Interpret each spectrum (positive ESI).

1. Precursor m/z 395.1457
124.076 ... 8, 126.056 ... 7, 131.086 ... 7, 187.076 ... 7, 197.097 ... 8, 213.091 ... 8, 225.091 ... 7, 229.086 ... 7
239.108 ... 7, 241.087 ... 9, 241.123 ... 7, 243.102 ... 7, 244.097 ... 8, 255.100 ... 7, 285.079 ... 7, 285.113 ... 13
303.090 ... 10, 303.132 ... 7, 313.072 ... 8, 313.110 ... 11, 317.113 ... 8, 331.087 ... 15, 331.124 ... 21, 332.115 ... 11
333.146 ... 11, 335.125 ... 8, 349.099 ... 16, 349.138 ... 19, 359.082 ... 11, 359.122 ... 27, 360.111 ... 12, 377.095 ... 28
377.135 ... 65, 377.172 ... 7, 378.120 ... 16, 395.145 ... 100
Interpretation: Tentative composition C18H23N2O8+. This scan alone may not settle the call. Elutes at 134 s.

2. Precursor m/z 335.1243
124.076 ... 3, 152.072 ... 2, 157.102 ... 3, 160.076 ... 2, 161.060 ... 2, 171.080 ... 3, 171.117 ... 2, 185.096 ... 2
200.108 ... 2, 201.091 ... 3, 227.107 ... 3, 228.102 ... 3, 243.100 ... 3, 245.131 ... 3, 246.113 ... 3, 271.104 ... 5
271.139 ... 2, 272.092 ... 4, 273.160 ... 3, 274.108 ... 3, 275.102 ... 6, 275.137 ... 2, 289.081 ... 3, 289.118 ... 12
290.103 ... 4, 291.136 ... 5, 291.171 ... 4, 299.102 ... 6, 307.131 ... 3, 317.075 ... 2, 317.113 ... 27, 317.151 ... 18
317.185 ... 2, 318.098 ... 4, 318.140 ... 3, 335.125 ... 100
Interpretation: Composition C16H19N2O6+; not identified further. Elutes at 136 s.

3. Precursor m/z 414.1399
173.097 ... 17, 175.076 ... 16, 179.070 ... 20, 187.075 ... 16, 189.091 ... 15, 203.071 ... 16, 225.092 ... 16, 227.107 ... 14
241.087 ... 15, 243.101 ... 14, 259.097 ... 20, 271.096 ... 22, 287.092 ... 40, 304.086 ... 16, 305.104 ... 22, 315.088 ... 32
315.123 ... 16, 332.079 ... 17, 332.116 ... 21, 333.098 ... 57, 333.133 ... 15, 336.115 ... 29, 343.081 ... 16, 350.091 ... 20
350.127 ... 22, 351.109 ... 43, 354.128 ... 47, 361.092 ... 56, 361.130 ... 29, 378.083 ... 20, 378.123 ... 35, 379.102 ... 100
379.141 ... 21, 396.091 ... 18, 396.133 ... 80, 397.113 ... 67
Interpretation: Losses from the precursor: NH3 to 397.113, H2O + NH3 to 379.102. Formula: undetermined. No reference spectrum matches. Elutes at 134 s.

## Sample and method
Source given for the study: environmental samples
Instrument: Q Exactive
Preparation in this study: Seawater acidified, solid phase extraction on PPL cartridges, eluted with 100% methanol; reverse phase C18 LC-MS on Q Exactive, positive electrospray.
Extract: solid phase extraction (PPL), methanol
Method: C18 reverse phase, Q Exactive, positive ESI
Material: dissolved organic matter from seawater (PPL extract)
Dataset: Lab ETNP 2017 and 2018
Tags: DOM, marine metabolomes
Repository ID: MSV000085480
